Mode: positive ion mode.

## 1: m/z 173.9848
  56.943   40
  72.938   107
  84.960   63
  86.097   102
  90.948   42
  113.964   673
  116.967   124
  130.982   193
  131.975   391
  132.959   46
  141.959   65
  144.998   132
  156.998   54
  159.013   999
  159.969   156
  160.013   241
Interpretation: Reads as inorganic or metal-containing ion.

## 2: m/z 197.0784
  57.071   82 C4H9+
  84.961   149
  92.103   66
  95.086   100 C7H11+
  109.065   60 C7H9O+ loss of CH5NaO3
  116.107   91
  116.919   70
  123.042   272 C5H8NaO2+ loss of C3H6O2
  123.081   105 C8H11O+ loss of H3NaO3
  139.037   88 C5H8NaO3+ loss of C3H6O
  182.956   76
  186.936   113
  197.079   999 C8H14NaO4+ precursor
Interpretation: Likely formula C8H14O4 ([M+Na]+, ion C8H14NaO4+).

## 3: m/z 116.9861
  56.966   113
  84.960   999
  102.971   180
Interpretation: Reads as inorganic or metal-containing ion.

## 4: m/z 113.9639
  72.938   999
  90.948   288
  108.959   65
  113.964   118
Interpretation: Probably not a sample metabolite as such: iron adduct ion, FeC2H4NO+.

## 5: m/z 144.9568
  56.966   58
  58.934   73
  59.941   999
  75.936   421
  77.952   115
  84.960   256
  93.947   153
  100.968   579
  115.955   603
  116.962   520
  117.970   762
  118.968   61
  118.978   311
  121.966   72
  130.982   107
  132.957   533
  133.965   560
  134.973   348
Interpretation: Reads as inorganic or metal-containing ion.

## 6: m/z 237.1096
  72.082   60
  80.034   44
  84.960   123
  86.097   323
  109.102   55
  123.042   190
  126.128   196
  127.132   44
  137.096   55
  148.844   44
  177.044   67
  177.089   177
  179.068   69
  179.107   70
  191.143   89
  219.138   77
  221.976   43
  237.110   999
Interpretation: Neutral losses: C2H4O2 to 177.089. Fragments with one fitting formula: 137.096 C9H13O+, 109.102 C8H13+.

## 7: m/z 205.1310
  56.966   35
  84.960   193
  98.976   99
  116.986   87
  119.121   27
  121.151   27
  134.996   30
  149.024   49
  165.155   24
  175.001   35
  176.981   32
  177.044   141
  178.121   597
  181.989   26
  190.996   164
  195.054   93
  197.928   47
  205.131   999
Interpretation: Ion formula probably C10H18N2NaO+.

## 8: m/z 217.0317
  76.076   49
  80.949   19
  84.081   28
  84.960   46
  116.107   102
  123.024   21
  140.929   17
  142.090   17
  145.819   17
  157.026   46
  158.030   24
  181.011   26
  192.911   26
  199.022   403 C6H8NaO6+ loss of H2O
  217.032   999 C6H10NaO7+ precursor
Interpretation: Ion formula probably C6H10NaO7+.
Possible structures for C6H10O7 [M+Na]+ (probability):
0.16 2,3,4,5-tetrahydroxy-6-oxohexanoic acid, O=CC(O)C(O)C(O)C(O)C(=O)O
0.05 Glucuronic acid, O=C(O)C1OC(O)C(O)C(O)C1O
0.79 something else

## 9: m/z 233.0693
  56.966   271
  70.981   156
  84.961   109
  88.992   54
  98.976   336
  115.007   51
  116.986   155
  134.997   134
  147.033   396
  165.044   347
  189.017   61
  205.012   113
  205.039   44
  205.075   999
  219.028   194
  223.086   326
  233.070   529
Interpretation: Probably not a sample metabolite as such: calcium adduct ion, CaC8H17O5+.

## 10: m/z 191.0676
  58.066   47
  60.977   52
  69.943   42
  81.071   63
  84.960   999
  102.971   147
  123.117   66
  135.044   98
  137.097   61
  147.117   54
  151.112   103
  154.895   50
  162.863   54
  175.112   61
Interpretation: The ion is C9H12NaO3+. Another ion of the same compound would help confirm this. Much of the strong signal is not assigned to this ion.

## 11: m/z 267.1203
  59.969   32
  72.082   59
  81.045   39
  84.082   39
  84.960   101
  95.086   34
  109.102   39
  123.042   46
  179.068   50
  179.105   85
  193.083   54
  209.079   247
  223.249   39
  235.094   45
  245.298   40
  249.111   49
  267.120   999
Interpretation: Neutral losses: H2O to 249.111, CH4O to 235.094. Fragments with one fitting formula: 109.102 C8H13+, 95.086 C7H11+, 81.045 C4H5N2+.

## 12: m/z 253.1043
  50.057   74
  75.092   77
  81.071   94 C6H9+
  83.086   112 C6H11+
  84.960   106
  93.067   76
  95.086   78 C7H11+
  103.882   74
  123.042   142 C5H8NaO2+
  168.011   79
  192.932   76
  193.083   158 C9H14NaO3+ loss of C2H4O2
  195.099   188 C9H16NaO3+ loss of C2H2O2
  196.235   90
  202.106   102
  211.012   73
  221.080   111 C10H14NaO4+ loss of CH4O
  253.105   999 C11H18NaO5+ precursor
Interpretation: Ion formula probably C11H18NaO5+. The call may need more than this one scan.

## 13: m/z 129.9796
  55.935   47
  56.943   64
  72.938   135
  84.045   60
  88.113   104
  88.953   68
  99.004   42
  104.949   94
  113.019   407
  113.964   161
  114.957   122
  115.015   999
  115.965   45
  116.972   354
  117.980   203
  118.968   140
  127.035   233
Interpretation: Reads as inorganic or metal-containing ion.

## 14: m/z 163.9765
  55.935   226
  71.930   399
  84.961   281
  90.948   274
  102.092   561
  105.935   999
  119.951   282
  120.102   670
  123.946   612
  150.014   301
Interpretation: Reads as inorganic or metal-containing ion.

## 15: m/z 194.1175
  58.066   150 C3H8N+
  84.960   379
  102.971   64
  107.050   34 C7H7O+ loss of C4H9NO
  135.044   505 C8H7O2+ loss of C3H9N
  194.118   999 C11H16NO2+ precursor
Interpretation: Tentatively (4-carboxyphenyl)methyl-trimethylazanium, C[N+](C)(C)Cc1ccc(C(=O)O)cc1 (C11H16NO2, [M]+).
Possible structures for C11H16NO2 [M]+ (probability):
0.53 (4-carboxyphenyl)methyl-trimethylazanium, C[N+](C)(C)Cc1ccc(C(=O)O)cc1
0.05 (3-carboxyphenyl)methyl-trimethylazanium, C[N+](C)(C)Cc1cccc(C(=O)O)c1
0.42 something else

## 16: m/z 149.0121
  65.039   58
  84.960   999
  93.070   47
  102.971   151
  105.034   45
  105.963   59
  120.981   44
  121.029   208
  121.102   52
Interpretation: Neutral losses: C2H6O to 102.971.

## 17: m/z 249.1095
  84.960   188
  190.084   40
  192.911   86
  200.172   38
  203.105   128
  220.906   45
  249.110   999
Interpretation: Ion formula probably C12H18NaO4+. A better scan would help confirm this.

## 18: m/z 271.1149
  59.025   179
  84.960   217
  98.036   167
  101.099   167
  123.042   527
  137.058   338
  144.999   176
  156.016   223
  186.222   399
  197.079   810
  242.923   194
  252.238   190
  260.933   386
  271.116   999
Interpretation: Ion formula probably C11H20NaO6+. The call may need more than this one scan.

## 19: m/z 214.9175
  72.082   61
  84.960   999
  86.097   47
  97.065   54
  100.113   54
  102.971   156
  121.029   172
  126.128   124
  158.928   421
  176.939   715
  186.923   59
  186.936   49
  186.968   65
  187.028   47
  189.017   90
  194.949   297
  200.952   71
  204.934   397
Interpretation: Reads as inorganic or metal-containing ion.

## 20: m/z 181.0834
  84.960   95
  121.101   47
  123.042   999 C5H8NaO2+ loss of C3H6O
  123.081   79 C8H11O+ loss of H3NaO2
  159.013   100
  181.084   536 C8H14NaO3+ precursor
Interpretation: Ion formula probably C8H14NaO3+.
Possible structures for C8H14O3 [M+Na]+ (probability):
0.27 1-hydroxypropyl 2-methylbut-2-enoate, CC=C(C)C(=O)OC(O)CC
0.09 4-hydroxy-4-methylheptane-2,6-dione, CC(=O)CC(C)(O)CC(C)=O
0.07 1-hydroxypropyl 3-methylbut-2-enoate, CCC(O)OC(=O)C=C(C)C
0.06 6-hydroxy-6-methylheptane-2,4-dione, CC(=O)CC(=O)CC(C)(C)O
0.51 something else

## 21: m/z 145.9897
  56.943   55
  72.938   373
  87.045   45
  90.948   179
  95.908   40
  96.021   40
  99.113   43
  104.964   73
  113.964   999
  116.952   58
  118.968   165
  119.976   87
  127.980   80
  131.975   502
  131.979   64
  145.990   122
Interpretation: Reads as inorganic or metal-containing ion.

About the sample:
Acquired on: Q Exactive
Preparation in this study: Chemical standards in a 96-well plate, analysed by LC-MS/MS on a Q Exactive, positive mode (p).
This injection: run type: standard; method: Q Exactive, positive mode, LC-MS/MS
Study: MSMS-Chooser - GNPS00006
